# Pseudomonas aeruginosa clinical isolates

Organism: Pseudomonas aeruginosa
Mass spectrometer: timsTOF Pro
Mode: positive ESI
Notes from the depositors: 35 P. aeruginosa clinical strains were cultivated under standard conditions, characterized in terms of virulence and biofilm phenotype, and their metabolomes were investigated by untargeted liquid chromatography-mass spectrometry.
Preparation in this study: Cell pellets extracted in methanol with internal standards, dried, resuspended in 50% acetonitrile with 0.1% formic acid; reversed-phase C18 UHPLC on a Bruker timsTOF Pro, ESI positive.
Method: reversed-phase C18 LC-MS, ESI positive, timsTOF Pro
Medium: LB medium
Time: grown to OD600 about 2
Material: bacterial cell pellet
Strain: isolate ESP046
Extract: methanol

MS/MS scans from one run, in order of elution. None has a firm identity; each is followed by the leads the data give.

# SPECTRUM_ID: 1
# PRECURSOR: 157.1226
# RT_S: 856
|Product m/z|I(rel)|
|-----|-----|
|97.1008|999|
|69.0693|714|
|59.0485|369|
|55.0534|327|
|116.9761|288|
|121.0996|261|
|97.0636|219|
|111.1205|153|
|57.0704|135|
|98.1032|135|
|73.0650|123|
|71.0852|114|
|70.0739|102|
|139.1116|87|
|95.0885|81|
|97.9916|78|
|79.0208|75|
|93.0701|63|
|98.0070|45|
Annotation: Ion formula C9H17O2+; adduct and structure open. A better scan would help confirm this.
Peaks:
55.0534 C4H7+
57.0704 C4H9+
59.0485 C3H7O+ (loss of C6H10O)
69.0693 C5H9+ (loss of C4H8O2)
71.0852 C5H11+ (loss of C4H6O2)
73.0650 C4H9O+ (loss of C5H8O)
93.0701 C7H9+ (loss of C2H8O2)
97.1008 C7H13+ (loss of C2H4O2)
139.1116 C9H15O+ (loss of H2O)

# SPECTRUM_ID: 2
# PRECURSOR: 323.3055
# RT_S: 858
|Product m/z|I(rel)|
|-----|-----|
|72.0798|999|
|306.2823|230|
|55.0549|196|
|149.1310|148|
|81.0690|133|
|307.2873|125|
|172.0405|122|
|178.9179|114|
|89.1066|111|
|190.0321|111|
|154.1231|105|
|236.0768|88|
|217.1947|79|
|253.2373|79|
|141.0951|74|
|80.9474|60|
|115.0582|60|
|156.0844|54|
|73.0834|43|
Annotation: Ion formula C20H39N2O+; adduct and structure open.

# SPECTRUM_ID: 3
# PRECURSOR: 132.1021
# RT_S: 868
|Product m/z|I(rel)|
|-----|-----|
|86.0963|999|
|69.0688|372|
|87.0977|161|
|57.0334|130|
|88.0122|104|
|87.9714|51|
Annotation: [M+H]+ of C6H13NO2; probably Isoleucine, CCC(C)C(N)C(=O)O or a near isomer. Likely class: Carboxylic acids and derivatives. A better scan would help confirm this.
Peaks:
57.0334 C3H5O+ (loss of C3H9NO)
86.0963 C5H12N+ (loss of CH2O2)
Ranked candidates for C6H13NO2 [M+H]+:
Isoleucine, CCC(C)C(N)C(=O)O (78%)
other (22%)
